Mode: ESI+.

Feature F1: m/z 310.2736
79.055   7 C6H7+, 81.070   11 C6H9+, 91.055   6 C7H7+, 93.070   12 C7H9+, 95.086   13 C7H11+, 107.086   7 C8H11+
109.102   6 C8H13+, 119.087   6, 121.101   8 C9H13+, 124.077   8, 262.257   5, 264.273   6
274.253   14 C19H32N+ (2 H2O lost), 292.232   6, 292.263   100 C19H34NO+ (H2O lost), 293.216   5, 293.266   25, 310.273   68 C19H36NO2+ (precursor)
Call: Best ion formula, uncertain: C19H36NO2+. This ion alone may not settle the call. tR 4.7 min.

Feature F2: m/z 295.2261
79.055   7 C6H7+, 81.070   11 C6H9+, 93.071   11, 95.050   9 C6H7O+, 95.086   14 C7H11+, 99.081   9
107.086   10 C8H11+, 109.101   10 C8H13+, 121.103   9, 135.118   8, 137.096   11 C9H13O+, 147.118   5
151.112   20 C10H15O+, 179.146   6, 221.157   6, 277.216   80 C18H29O2+ (H2O lost), 278.220   20, 295.226   100 C18H31O3+ (precursor)
Call: C18H31O3+; most likely C18H30O3 as [M+H]+. No structure assigned. This scan alone may not settle the call. tR 6.9 min.

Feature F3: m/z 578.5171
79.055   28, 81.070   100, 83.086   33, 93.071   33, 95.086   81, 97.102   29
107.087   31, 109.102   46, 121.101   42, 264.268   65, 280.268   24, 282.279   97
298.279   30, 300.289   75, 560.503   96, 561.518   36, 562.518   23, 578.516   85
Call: Formula candidates: C36H68NO4+, score 0.80. If right, neutral C36H67NO4, [M+H]+. If C36H68NO4+: assigned ions: 560.503 C36H66NO3+, 300.289 C18H38NO2+, 282.279 C18H36NO+, 264.268 C18H34N+, 121.101 C9H13+, 95.086 C7H11+, 93.071 C7H9+, 83.086 C6H11+, 81.070 C6H9+, 79.055 C6H7+. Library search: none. tR 6.0 min.

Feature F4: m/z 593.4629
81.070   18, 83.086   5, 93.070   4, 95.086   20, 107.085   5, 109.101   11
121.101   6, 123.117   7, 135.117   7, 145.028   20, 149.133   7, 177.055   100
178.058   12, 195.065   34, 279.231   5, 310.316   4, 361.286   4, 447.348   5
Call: By mass alone: 149.133 C11H17+, 135.117 C10H15+, 123.117 C9H15+, 121.101 C9H13+, 109.101 C8H13+, 107.085 C8H11+, 95.086 C7H11+, 83.086 C6H11+, 81.070 C6H9+. No confident formula. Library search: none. tR 5.6 min.

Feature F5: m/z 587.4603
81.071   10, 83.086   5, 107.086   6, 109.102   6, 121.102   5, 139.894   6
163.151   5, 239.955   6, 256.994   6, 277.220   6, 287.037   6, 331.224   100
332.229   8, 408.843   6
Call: By mass alone: 107.086 C8H11+, 81.071 C6H9+. No confident formula. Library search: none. tR 7.0 min.

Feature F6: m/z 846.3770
85.029   59 C4H5O2+, 97.029   26 C5H5O2+, 99.045   7 C5H7O2+, 103.039   29 C4H7O3+, 109.029   18 C6H5O2+, 127.039   100 C6H7O3+
141.020   25, 145.049   45 C6H9O4+, 147.045   6, 162.057   9, 163.061   27 C6H11O5+, 175.038   13 C10H7O3+
177.056   16, 189.054   7 C11H9O3+, 205.050   16 C11H9O4+, 271.084   9, 289.093   7 C12H17O8+, 307.106   8
Call: Best ion formula, uncertain: C39H60NO19+. tR 3.9 min.

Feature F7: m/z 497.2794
81.070   6 C6H9+, 83.086   3 C6H11+, 86.097   3, 89.061   3, 95.086   9 C7H11+, 104.108   6
107.087   4, 109.101   7 C8H13+, 121.103   3, 123.118   4, 135.118   4, 147.118   3
149.134   3, 184.073   6, 300.294   3, 441.217   30 C24H35NaO4P+ (C4H8 lost), 442.219   9, 497.279   100 C28H43NaO4P+ (precursor)
Call: [M+Na]+ of C28H43O4P; best candidate, uncertain: bis(2,4-ditert-butylphenyl) hydrogen phosphate, CC(C)(C)c1ccc(OP(=O)(O)Oc2ccc(C(C)(C)C)cc2C(C)(C)C)c(C(C)(C)C)c1. Class: Organic phosphoric acids and derivatives. This ion alone may not settle the call. tR 5.8 min.

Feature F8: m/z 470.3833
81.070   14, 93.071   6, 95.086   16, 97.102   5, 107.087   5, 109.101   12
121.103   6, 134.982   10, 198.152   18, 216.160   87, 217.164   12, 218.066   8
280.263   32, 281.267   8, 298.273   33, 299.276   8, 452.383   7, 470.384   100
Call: Formula candidates: C27H52NO5+, score 0.68. If C27H52NO5+: peaks explained: 298.273 C18H36NO2+, 280.263 C18H34NO+, 216.160 C11H22NO3+, 109.101 C8H13+, 97.102 C7H13+, 95.086 C7H11+, 93.071 C7H9+, 81.070 C6H9+. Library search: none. tR 5.1 min.

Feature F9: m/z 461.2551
95.086   11 C7H11+, 99.044   51 C5H7O2+, 109.030   26, 109.102   17 C8H13+, 119.086   56 C9H11+, 127.039   100 C6H7O3+
133.067   27, 177.056   11, 243.214   21, 253.200   24, 271.208   13, 281.190   58 C20H25O+
282.196   9, 283.159   10, 299.200   79 C20H27O2+, 300.208   12 C20H28O2+•, 443.247   23, 461.257   47 C26H37O7+ (precursor)
Call: Best ion formula, uncertain: C26H37O7+. This scan alone may not settle the call. tR 3.9 min.

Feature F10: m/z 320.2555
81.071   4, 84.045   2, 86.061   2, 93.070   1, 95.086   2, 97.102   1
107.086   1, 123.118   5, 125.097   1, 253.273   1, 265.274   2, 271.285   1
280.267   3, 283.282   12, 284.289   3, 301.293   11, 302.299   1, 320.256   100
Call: Best ion formula, uncertain: C18H35NNaO2+. This ion alone may not settle the call. tR 4.9 min.

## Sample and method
Sample origin: Zea mays
Acquired on: Q-Exactive
Preparation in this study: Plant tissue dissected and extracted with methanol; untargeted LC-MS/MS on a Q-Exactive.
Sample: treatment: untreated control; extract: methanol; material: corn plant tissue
Study: Corn-Bacillus Interaction V
Tags: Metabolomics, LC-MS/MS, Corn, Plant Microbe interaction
